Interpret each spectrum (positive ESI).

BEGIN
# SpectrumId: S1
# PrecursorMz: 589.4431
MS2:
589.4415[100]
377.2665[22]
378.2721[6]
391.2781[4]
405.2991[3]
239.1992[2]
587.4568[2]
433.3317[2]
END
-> Tentative composition C34H62NaO6+. A better scan would help confirm this. (p = 0.51). Eluted at 7.3 min.

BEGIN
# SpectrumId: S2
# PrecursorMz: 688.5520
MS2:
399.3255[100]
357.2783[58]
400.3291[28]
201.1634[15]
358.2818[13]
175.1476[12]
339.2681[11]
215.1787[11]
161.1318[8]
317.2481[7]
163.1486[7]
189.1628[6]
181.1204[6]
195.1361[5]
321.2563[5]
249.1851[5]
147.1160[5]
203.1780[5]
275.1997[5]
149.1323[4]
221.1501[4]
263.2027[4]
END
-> Tentative composition C42H74NO6+. (p = 0.68). Eluted at 7.3 min.

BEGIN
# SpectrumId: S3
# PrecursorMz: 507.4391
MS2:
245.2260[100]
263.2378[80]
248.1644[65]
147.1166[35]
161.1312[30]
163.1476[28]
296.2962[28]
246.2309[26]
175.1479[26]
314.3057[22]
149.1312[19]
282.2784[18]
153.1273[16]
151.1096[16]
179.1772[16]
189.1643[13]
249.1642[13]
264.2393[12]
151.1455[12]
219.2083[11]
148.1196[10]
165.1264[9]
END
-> By mass alone: 163.1476 C12H19+, 153.1273 C10H17O+, 147.1166 C11H15+. Eluted at 7.3 min.

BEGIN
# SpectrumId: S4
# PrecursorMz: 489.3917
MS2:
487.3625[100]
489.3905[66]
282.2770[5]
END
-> Ion formula C29H54NaO4+; adduct and structure open. This ion alone may not settle the call. Eluted at 7.1 min.

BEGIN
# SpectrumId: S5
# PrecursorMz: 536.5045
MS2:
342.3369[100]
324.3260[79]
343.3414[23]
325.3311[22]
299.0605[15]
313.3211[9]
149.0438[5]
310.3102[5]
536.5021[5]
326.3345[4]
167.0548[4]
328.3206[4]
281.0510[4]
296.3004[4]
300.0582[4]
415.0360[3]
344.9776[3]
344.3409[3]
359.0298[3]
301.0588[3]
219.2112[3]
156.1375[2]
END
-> Formula candidates: C34H66NO3+ (score 0.54, explains 37%). The first would be C34H65NO3 as [M+H]+. Eluted at 7.1 min.

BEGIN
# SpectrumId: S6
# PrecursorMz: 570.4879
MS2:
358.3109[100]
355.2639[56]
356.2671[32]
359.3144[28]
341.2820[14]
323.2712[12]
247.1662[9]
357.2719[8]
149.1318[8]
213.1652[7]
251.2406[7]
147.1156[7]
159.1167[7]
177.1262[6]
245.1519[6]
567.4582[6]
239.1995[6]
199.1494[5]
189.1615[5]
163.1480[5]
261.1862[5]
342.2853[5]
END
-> Tentative composition C37H64NO3+. A better scan would help confirm this. Eluted at 7.0 min.

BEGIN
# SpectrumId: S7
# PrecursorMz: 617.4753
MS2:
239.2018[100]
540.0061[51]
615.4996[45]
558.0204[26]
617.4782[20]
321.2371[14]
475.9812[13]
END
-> Tentative composition C36H66NaO6+. This ion alone may not settle the call. Eluted at 7.1 min.

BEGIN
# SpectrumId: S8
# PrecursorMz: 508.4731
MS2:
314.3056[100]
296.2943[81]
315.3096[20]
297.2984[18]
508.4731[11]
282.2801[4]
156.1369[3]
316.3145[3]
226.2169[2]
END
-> Tentative composition C32H62NO3+. (p = 0.53). Eluted at 7.0 min.

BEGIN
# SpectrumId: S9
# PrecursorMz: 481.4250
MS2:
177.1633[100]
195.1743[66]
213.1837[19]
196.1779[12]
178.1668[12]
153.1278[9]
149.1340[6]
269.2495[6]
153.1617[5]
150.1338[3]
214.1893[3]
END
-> Ion C30H57O4+, likely [M+H]+ of C30H56O4; structure open. (p = 0.97). Eluted at 7.2 min.
Ranked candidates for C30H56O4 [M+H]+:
CCCCCCC=CCCCCCCCCC(=O)OC(CCCCCCCCCC)CC(=O)O: 13%
CCCC=CCCCCCCCC(=O)OC(CCCCCCCCCCCCCC)CC(=O)O (in silico): 7%
something else: 80%

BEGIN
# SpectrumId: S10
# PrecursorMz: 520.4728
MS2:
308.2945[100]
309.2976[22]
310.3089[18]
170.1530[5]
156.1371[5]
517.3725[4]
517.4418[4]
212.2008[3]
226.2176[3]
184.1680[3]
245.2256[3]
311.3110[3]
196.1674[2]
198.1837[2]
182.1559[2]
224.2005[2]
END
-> Formula candidates: C33H62NO3+ (score 0.73, explains 45%). The first would be C33H61NO3 as [M+H]+. Eluted at 7.0 min.

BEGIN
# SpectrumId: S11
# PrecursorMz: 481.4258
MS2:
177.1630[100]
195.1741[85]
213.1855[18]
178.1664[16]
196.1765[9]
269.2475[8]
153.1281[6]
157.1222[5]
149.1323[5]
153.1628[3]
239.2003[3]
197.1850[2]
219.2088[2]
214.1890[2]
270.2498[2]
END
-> Ion C30H57O4+, likely [M+H]+ of C30H56O4; structure open. Likely class: Fatty Acyls. (p = 0.97). Eluted at 7.2 min.
Ranked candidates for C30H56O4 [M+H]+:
CCCCCCC=CCCCCCCCCC(=O)OC(CCCCCCCCCC)CC(=O)O: 13%
CCCC=CCCCCCCCC(=O)OC(CCCCCCCCCCCCCC)CC(=O)O (in silico): 7%
something else: 80%

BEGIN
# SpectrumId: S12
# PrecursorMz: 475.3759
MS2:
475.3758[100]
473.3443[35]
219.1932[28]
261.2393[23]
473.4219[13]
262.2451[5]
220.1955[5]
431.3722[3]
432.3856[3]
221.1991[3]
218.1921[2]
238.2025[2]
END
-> Ion formula C28H52NaO4+; adduct and structure open. A better scan would help confirm this. Eluted at 7.0 min.

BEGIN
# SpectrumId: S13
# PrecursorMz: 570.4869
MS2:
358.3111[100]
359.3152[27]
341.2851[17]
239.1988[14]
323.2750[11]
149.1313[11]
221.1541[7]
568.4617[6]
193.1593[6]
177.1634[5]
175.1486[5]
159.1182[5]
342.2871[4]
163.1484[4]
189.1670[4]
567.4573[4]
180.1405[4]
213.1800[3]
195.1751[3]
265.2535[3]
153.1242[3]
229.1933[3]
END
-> Tentative composition C37H64NO3+. A better scan would help confirm this. Eluted at 7.1 min.

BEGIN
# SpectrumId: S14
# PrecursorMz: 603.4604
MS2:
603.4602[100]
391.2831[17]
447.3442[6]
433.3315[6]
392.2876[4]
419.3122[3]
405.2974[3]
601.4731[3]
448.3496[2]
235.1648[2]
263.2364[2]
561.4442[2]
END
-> Formula candidates: C35H64NaO6+ (score 0.14, explains 73%). Eluted at 7.2 min.

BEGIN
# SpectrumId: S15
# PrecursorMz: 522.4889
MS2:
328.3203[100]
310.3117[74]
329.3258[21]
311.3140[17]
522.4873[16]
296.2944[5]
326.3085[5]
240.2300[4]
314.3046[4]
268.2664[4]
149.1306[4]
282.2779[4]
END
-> Tentative composition C33H64NO3+. A better scan would help confirm this. Eluted at 7.2 min.

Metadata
Mass spectrometer: maXis
Material: synthetic acyl ester mixture with fatty acid C13:1
Run type: standard
Method: LC-MS/MS, maXis Q-ToF, positive mode
Title: Synthetic mixtures of acyl esters
